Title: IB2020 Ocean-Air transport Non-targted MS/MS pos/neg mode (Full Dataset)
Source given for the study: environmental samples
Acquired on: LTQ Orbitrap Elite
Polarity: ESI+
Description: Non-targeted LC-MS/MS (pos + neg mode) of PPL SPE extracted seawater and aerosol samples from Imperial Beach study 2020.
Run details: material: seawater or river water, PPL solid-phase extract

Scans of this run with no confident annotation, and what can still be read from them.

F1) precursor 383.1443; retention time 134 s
383.145 100 "C17H23N2O8+ (precursor)", 365.131 48 "C17H21N2O7+ loss of H2O", 347.120 17, 365.171 15, 337.137 15 "C16H21N2O6+ loss of CH2O2", 319.125 14 "C13H21NO8+•", 365.094 14, 323.121 11 "C15H19N2O6+ loss of C2H4O2", 337.101 10 "C15H17N2O7+ loss of C2H6O", 351.118 9 "C16H19N2O7+ loss of CH4O", 366.116 8 "C17H20NO8+ loss of NH3", 305.111 8 "C15H17N2O5+ loss of C2H6O3", 320.109 8, 309.108 7 "C14H17N2O6+ loss of C3H6O2", 348.106 6 "C17H18NO7+ loss of H2O + NH3", 338.122 6 "C16H20NO7+ loss of CH3NO", 347.083 6, 319.088 5
Call: Best ion formula, uncertain: C17H23N2O8+. This ion alone may not settle the call. Estimated probability 0.85.

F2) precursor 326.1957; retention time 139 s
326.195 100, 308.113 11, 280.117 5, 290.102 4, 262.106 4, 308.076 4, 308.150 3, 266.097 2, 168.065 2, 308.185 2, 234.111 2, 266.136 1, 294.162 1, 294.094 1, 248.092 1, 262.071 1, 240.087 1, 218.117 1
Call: Probably not a sample metabolite as such: calcium adduct ion, CaC11H32N3O5+. Estimated probability 0.59.

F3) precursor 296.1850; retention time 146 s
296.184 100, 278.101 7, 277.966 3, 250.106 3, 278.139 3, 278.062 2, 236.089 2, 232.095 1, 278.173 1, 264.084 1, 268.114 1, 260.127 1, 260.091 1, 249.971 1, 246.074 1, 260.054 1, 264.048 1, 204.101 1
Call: Best ion formula, uncertain: C16H26NO4+. A better scan would help confirm this.

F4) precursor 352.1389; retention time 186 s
352.138 100 "C17H22NO7+ (precursor)", 334.127 45 "C17H20NO6+ loss of H2O", 320.110 19, 334.164 19, 302.100 16 "C16H16NO5+ loss of CH6O2", 306.133 15 "C16H20NO5+ loss of CH2O2", 316.117 13 "C17H18NO5+ loss of 2 H2O", 150.054 12 "C8H8NO2+", 334.091 9, 288.123 9 "C16H18NO4+ loss of CH2O2 + H2O", 292.118 9 "C15H18NO5+ loss of C2H4O2", 334.201 8, 308.187 8, 274.105 6 "C12H18O7+•", 182.080 6 "C9H12NO3+ loss of C8H10O4", 306.096 5 "C15H16NO6+ loss of C2H6O", 290.137 5 "C16H20NO4+ loss of CH2O3", 288.086 5 "C15H14NO5+ loss of C2H8O2"
Call: Best ion formula, uncertain: C17H22NO7+. This spectrum alone may not be enough to confirm it. Estimated probability 0.54.

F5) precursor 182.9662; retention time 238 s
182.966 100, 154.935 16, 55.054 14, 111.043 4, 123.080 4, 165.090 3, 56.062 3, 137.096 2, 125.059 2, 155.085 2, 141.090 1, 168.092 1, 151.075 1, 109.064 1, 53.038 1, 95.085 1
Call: Losses from the precursor: C2H4 to 154.935.

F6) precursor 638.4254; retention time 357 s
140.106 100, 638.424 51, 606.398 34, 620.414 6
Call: Losses from the precursor: CH4O to 606.398. By mass alone: 140.106 C8H14NO+.

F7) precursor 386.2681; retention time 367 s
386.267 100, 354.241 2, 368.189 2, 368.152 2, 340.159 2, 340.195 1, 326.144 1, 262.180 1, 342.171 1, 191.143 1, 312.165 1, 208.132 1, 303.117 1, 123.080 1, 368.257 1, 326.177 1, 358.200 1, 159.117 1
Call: Best ion formula, uncertain: C24H36NO3+.

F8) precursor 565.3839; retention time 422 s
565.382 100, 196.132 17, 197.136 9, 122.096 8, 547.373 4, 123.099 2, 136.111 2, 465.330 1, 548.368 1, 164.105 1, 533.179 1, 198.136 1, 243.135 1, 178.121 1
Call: Losses from the precursor: H2O to 547.373. By mass alone: 136.111 C9H14N+, 122.096 C8H12N+.

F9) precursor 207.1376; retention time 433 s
207.138 100 "C13H19O2+ (precursor)", 192.092 9, 147.080 9 "C10H11O+ loss of C3H8O", 147.116 7 "C11H15+ loss of C2H4O2", 189.127 7 "C13H17O+ loss of H2O", 161.095 6 "C11H13O+ loss of C2H6O", 161.132 5 "C12H17+ loss of CH2O2", 179.084 5, 189.090 5, 165.090 5 "C10H13O2+ loss of C3H6", 171.116 5 "C13H15+ loss of 2 H2O", 151.075 4 "C9H11O2+ loss of C4H8", 133.101 4 "C10H13+ loss of C3H6O2", 133.064 4 "C9H9O+ loss of C4H10O", 119.085 4 "C9H11+ loss of C4H8O2", 179.106 4 "C11H15O2+ loss of C2H4", 149.095 3 "C10H13O+ loss of C3H6O", 165.126 3 "C11H17O+ loss of C2H2O"
Call: The ion is C13H19O2+. Estimated probability 1.00.

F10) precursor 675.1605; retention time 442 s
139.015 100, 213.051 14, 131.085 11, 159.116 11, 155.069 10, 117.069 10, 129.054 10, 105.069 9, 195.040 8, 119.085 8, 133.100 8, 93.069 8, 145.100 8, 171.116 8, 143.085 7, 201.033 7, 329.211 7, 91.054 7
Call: By mass alone: 171.116 C13H15+, 159.116 C12H15+, 155.069 C8H11O3+, 145.100 C11H13+, 143.085 C11H11+, 133.100 C10H13+, 131.085 C10H11+, 129.054 C6H9O3+, 119.085 C9H11+, 117.069 C9H9+, 105.069 C8H9+, 93.069 C7H9+, 91.054 C7H7+.

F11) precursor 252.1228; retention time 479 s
252.122 100 "C13H18NO4+ (precursor)", 224.091 63 "C11H14NO4+ loss of C2H4", 196.060 15 "C9H10NO4+ loss of C4H8"
Call: [M+H]+ of C13H17NO4, probably CCOC(=O)c1cc(C(=O)OCC)c(C)nc1C. Likely class: Pyridines and derivatives. Estimated probability 0.73.
Candidates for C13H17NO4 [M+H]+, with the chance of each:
- CCOC(=O)c1cc(C(=O)OCC)c(C)nc1C: 0.73
- diethyl 2-ethylpyridine-3,5-dicarboxylate, CCOC(=O)c1cnc(CC)c(C(=O)OCC)c1: 0.08
- other: 0.19

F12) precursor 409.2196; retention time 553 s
237.109 100 "C11H18NaO4+ loss of C9H16O3", 409.218 35 "C20H34NaO7+ (precursor)", 117.054 19 "C5H9O3+", 335.181 13 "C17H28NaO5+ loss of C3H6O2", 85.028 4, 195.098 4, 263.087 3
Call: Best ion formula, uncertain: C20H34NaO7+. Estimated probability 0.77.

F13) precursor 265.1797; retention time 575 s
265.178 100 "C16H25O3+ (precursor)", 209.116 20 "C12H17O3+ loss of C4H8", 233.116 12, 241.875 6, 205.121 3 "C13H17O2+ loss of C3H8O", 191.106 3 "C12H15O2+ loss of C4H10O", 247.148 3, 180.114 3 "C11H16O2+•", 237.128 3, 205.158 2 "C14H21O+ loss of C2H4O2", 247.170 2, 149.095 2 "C10H13O+ loss of C6H12O2", 57.070 2 "C4H9+", 95.085 2 "C7H11+ loss of C9H14O3", 233.153 2 "C15H21O2+ loss of CH4O", 247.206 2, 223.148 2, 153.055 2 "C8H9O3+ loss of C8H16"
Call: C16H25O3+; most likely C16H24O3 as [M+H]+. No structure assigned. Estimated probability 0.81.

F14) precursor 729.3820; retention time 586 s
729.380 100 "C38H58NaO12+ (precursor)", 673.317 86 "C34H50NaO12+ loss of C4H8", 672.307 14 "C34H49NaO12+•", 674.320 13, 184.073 9 "C9H12O4+•", 451.228 4 "C22H36NaO8+", 657.279 3
Call: Best ion formula, uncertain: C38H58NaO12+. Estimated probability 0.66.

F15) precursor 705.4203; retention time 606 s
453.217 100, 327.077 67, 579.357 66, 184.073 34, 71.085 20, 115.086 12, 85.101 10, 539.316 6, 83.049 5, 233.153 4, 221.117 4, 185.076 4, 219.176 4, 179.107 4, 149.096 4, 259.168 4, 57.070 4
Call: By mass alone: 115.086 C5H11N2O+, 85.101 C6H13+, 83.049 C5H7O+, 71.085 C5H11+.

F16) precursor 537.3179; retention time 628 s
452.252 100, 233.153 42 "C15H21O2+", 537.320 18 "C31H46NaO6+ (precursor)", 481.256 4 "C27H38NaO6+ loss of C4H8"
Call: Best ion formula, uncertain: C31H46NaO6+. Estimated probability 0.73.

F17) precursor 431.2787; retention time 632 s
319.153 100 "C18H23O5+ loss of C8H16", 287.126 25 "C17H19O4+ loss of C9H20O", 375.216 9 "C22H31O5+ loss of C4H8", 203.070 9 "C12H11O3+", 245.116 8 "C15H17O3+ loss of C11H22O2", 371.160 8, 231.065 6 "C13H11O4+", 57.070 5 "C4H9+", 235.097 4, 259.132 4, 343.189 4
Call: C26H39O5+; most likely C26H38O5 as [M+H]+. No structure assigned. Estimated probability 0.84.

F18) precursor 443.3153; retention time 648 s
235.168 100 "C15H23O2+", 151.111 28 "C10H15O+", 247.168 22 "C16H23O2+ loss of C12H20O2", 219.173 22 "C15H23O+", 411.287 21 "C27H39O3+ loss of CH4O", 121.100 21 "C9H13+", 95.085 16 "C7H11+", 153.090 16 "C9H13O2+", 387.215 15, 149.095 14 "C10H13O+", 431.997 14, 109.101 13 "C8H13+", 341.245 13 "C23H33O2+ loss of C5H10O2", 163.147 11 "C12H19+", 222.971 11, 331.152 10, 233.153 10 "C15H21O2+", 359.217 10
Call: Best ion formula, uncertain: C28H43O4+. Estimated probability 0.81.

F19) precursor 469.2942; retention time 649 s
469.293 100 "C29H41O5+ (precursor)", 437.267 61 "C28H37O4+ loss of CH4O", 438.270 16
Call: Best ion formula, uncertain: C29H41O5+. Estimated probability 0.71.

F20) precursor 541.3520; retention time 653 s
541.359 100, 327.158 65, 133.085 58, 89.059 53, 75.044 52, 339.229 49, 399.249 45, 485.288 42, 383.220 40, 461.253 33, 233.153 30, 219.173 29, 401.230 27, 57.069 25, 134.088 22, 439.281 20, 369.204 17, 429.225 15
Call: Losses from the precursor: C4H8 to 485.288. By mass alone: 133.085 C6H13O3+, 89.059 C4H9O2+, 75.044 C3H7O2+, 57.069 C4H9+. Commonly read as 133.085 (polyethylene glycol unit), 89.059 (polyethylene glycol unit), though other structures fit.
